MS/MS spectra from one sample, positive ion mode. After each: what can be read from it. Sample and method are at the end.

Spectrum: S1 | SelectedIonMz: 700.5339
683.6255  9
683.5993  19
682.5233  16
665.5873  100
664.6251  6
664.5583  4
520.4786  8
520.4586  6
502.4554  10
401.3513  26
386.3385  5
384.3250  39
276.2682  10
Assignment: Ion formula probably C39H74NO9+. Some main peaks are unassigned, so the spectrum may be mixed. RT = 616 s

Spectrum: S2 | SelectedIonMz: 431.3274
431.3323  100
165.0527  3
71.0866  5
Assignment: Tentatively CCC(C=CC(C)C1CCC2C3CCC4=CC(=O)C=CC4(C)C3CCC12C)C(C)C (C29H44O, [M+Na]+). Likely class: Steroids and steroid derivatives. Another ion of the same compound would help confirm this. RT = 613 s.
Annotated peaks: 71.0866: C5H11+; 431.3323: C29H44NaO+ (precursor)

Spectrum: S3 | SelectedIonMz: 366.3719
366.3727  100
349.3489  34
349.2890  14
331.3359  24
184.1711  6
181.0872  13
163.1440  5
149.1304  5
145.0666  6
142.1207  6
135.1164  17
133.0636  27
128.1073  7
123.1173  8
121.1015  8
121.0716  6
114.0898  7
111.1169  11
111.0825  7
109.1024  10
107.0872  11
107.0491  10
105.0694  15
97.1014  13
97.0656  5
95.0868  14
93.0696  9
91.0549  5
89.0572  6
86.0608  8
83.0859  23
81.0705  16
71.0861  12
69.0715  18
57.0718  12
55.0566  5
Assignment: Ion formula probably C24H48NO+. RT = 614 s.
Annotated peaks: 69.0715: C5H9+; 71.0861: C5H11+; 81.0705: C6H9+; 83.0859: C6H11+; 86.0608: C4H8NO+; 91.0549: C7H7+; 93.0696: C7H9+; 95.0868: C7H11+; 97.0656: C6H9O+; 97.1014: C7H13+; 105.0694: C8H9+; 109.1024: C8H13+; 111.1169: C8H15+; 114.0898: C6H12NO+; 121.1015: C9H13+; 123.1173: C9H15+; 128.1073: C7H14NO+; 135.1164: C10H15+; 184.1711: C11H22NO+; 331.3359: C24H43+; 349.3489: C24H45O+; 366.3727: C24H48NO+ (precursor)

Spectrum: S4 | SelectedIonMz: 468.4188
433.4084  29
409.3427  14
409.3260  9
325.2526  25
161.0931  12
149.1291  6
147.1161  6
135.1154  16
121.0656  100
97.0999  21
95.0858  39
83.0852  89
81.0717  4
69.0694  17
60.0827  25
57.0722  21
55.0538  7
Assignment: Ion formula probably C32H54NO+. RT = 612 s.
Annotated peaks: 55.0538: C4H7+; 69.0694: C5H9+; 83.0852: C6H11+; 95.0858: C7H11+; 97.0999: C7H13+; 121.0656: C8H9O+; 135.1154: C10H15+; 147.1161: C11H15+; 325.2526: C23H33O+; 409.3427: C29H45O+

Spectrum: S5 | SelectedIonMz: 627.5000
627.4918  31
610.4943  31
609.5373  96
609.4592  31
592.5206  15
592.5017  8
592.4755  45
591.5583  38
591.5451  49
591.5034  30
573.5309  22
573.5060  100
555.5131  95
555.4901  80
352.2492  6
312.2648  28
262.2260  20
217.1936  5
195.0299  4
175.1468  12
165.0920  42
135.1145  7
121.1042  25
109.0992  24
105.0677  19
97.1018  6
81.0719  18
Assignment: The ion is C40H67O5+. Another ion of the same compound would help confirm this. Some main peaks are unassigned, so the spectrum may be mixed. RT = 616 s

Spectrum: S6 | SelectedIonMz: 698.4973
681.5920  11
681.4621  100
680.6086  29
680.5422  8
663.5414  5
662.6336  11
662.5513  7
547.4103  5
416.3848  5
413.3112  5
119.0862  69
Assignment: Candidate ion formulas, none certain: C42H68NO7+ (score 0.11, explains 56%). RT = 615 s

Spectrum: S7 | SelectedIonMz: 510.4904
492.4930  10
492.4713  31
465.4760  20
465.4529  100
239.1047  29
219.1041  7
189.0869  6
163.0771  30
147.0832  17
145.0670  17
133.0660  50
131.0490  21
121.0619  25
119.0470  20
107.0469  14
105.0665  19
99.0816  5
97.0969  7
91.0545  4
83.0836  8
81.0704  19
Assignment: Ion formula probably C32H64NO3+. This scan alone may not settle the call. RT = 617 s

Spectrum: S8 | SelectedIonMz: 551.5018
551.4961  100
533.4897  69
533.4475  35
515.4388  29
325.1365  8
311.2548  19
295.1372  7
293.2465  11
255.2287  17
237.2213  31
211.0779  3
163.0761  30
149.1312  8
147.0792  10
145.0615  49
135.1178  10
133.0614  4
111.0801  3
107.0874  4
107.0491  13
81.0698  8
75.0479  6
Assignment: Ion formula probably C35H67O4+. RT = 616 s.
Annotated peaks: 81.0698: C6H9+; 107.0491: C7H7O+; 111.0801: C7H11O+; 135.1178: C10H15+; 147.0792: C10H11O+; 149.1312: C11H17+; 163.0761: C10H11O2+; 237.2213: C16H29O+; 293.2465: C19H33O2+; 311.2548: C19H35O3+; 533.4897: C35H65O3+; 551.4961: C35H67O4+ (precursor)

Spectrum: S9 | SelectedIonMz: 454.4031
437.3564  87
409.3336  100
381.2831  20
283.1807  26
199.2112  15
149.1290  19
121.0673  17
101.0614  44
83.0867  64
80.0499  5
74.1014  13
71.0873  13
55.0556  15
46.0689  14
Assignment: Low-mass fragments fit 83.0867 C6H11+, 55.0556 C4H7+. RT = 613 s

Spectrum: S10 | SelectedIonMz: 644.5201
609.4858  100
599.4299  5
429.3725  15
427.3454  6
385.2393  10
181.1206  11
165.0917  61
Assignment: Ion C40H70NO5+, likely [M+NH4]+ of C40H66O5; structure open. RT = 615 s.
Annotated peaks: 165.0917: C10H13O2+; 181.1206: C11H17O2+; 429.3725: C29H49O2+; 609.4858: C40H65O4+

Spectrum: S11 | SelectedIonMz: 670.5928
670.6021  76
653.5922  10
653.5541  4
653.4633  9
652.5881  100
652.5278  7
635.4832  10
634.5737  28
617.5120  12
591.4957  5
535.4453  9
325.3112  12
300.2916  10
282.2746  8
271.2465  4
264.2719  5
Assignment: Ion formula probably C40H80NO6+. This scan alone may not settle the call. RT = 616 s.
Annotated peaks: 300.2916: C18H38NO2+; 325.3112: C21H41O2+; 634.5737: C40H76NO4+; 652.5881: C40H78NO5+; 670.6021: C40H80NO6+ (precursor)

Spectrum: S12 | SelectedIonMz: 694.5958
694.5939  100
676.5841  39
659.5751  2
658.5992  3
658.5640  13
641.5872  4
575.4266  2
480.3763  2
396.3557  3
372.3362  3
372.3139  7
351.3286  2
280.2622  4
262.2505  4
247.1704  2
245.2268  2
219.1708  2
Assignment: Ion formula probably C42H80NO6+. RT = 615 s.
Annotated peaks: 245.2268: C18H29+; 247.1704: C16H23O2+; 262.2505: C18H32N+; 280.2622: C18H34NO+; 351.3286: C23H43O2+; 372.3139: C21H42NO4+; 676.5841: C42H78NO5+; 694.5939: C42H80NO6+ (precursor)

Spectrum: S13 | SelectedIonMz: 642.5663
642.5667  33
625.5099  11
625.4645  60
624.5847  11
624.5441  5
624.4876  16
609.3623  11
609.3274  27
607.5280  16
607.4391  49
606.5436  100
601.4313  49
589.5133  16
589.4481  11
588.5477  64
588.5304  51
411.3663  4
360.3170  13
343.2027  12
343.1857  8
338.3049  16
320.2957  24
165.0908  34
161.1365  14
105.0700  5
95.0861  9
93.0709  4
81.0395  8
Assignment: Ion formula probably C38H76NO6+. RT = 615 s

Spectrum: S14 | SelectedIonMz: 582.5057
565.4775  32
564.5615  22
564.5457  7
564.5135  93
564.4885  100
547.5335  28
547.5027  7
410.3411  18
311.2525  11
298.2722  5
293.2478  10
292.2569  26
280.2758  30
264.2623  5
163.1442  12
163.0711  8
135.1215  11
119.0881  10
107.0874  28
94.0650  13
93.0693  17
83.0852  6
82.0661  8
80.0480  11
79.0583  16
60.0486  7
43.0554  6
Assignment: Ion formula probably C35H68NO5+. This scan alone may not settle the call. RT = 613 s

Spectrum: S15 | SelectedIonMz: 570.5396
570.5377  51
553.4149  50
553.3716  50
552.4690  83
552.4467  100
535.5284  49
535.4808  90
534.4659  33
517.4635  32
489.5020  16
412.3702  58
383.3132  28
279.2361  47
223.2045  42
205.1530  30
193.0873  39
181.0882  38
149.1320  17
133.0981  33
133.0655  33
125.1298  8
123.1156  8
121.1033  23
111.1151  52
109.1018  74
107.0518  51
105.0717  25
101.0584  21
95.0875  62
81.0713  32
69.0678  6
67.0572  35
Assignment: Low-mass fragments fit 111.1151 C8H15+, 109.1018 C8H13+, 81.0713 C6H9+. RT = 615 s

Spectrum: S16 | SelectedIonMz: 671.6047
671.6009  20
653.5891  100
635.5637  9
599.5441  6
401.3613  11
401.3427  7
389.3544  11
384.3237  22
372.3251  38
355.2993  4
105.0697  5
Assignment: Ion formula probably C40H80NO6+. What was isolated is the M+1 isotope of that ion. RT = 615 s

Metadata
Source given for the study: unidentified soil organisms
Instrument: TripleTOF 5600
This injection: material: soil; method: positive mode, TripleTOF 5600
Project: Nitrogen deposition soil samples
MassIVE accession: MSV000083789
